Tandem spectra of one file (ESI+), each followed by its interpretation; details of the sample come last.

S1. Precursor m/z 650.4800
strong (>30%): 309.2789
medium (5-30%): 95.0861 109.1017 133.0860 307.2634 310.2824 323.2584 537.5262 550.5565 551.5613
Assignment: Small ions: 109.1017 C8H13+, 95.0861 C7H11+. No confident formula. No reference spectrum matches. RT 16.7 min.

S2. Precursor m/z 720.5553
strong (>30%): 57.0708 [C4H9+] 71.0864 [C5H11+] 184.0736 [C5H15NO4P+] 550.5564 [C36H72NO2+] 551.5585
medium (5-30%): 57.0344 [C3H5O+] 85.1019 [C6H13+] 185.0773 537.5294 [C38H67N+•] 552.5603
Assignment: Likely the lipid PC 31:0 (C39H78NO8P, [M+H]+). Confidence 0.73. RT 16.7 min.

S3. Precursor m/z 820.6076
strong (>30%): 184.0738 [C5H15NO4P+] 631.5649
medium (5-30%): 85.1020 [C6H13+] 283.0194 632.5718
weak (<5%): 57.0707 [C4H9+] 97.1019 [C7H13+] 109.1015 [C8H13+] 123.1173 [C9H15+] 550.5551
Assignment: Ion formula probably C44H87NO10P+. Confidence 0.61. RT 16.7 min.

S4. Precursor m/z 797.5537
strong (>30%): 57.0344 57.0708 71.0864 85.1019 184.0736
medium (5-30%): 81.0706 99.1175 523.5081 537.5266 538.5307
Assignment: Small ions: 99.1175 C7H15+, 85.1019 C6H13+, 81.0706 C6H9+, 71.0864 C5H11+, 57.0708 C4H9+, 57.0344 C3H5O+. No confident formula. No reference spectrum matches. RT 16.7 min.

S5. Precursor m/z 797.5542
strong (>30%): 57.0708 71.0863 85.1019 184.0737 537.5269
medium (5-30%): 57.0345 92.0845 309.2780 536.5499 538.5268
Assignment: Small ions: 85.1019 C6H13+, 71.0863 C5H11+, 57.0708 C4H9+. No confident formula. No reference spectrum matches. RT 16.8 min.

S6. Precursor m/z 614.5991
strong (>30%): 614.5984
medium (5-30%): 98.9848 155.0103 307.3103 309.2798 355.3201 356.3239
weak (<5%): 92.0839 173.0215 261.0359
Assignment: No confident formula. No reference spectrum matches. RT 16.8 min.

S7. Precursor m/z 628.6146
strong (>30%): 628.6143 [precursor]
medium (5-30%): 309.2779 321.3268 [C21H41N2+]
weak (<5%): 89.0603 95.0862 [C7H11+] 133.0863 308.2955 [C20H38NO+] 322.3303 369.3376 626.6017
Assignment: [M]+ of C41H78N3O; a weak lead is CCCCCCCCC=CCCCCCCCC(=O)NCC[N+]1(C)CCN=C1CCCCCCCC=CCCCCCCCC or something close to it. Confidence 0.50. RT 16.8 min.
Ranked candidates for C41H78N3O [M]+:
  CCCCCCCCC=CCCCCCCCC(=O)NCC[N+]1(C)CCN=C1CCCCCCCC=CCCCCCCCC, p=0.50
  none of these, p=0.50

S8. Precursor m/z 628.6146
strong (>30%): 628.6144 [precursor]
medium (5-30%): 309.2778 321.3268 [C21H41N2+]
weak (<5%): 81.0705 [C6H9+] 89.0604 95.0862 [C7H11+] 308.2951 [C20H38NO+] 310.2809 322.3297 369.3377
Assignment: [M]+ of C41H78N3O; a weak lead is CCCCCCCCC=CCCCCCCCC(=O)NCC[N+]1(C)CCN=C1CCCCCCCC=CCCCCCCCC or something close to it. Confidence 0.50. RT 16.8 min.
Ranked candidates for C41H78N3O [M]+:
  CCCCCCCCC=CCCCCCCCC(=O)NCC[N+]1(C)CCN=C1CCCCCCCC=CCCCCCCCC, p=0.50
  none of these, p=0.50

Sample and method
Organism or sample type: Theonella swinhoei
Acquired on: Q Exactive
Preparation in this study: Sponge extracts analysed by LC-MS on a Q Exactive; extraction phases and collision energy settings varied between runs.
Extract: 2-phase extraction
Title: Theonella swinhoei (white chemotype)
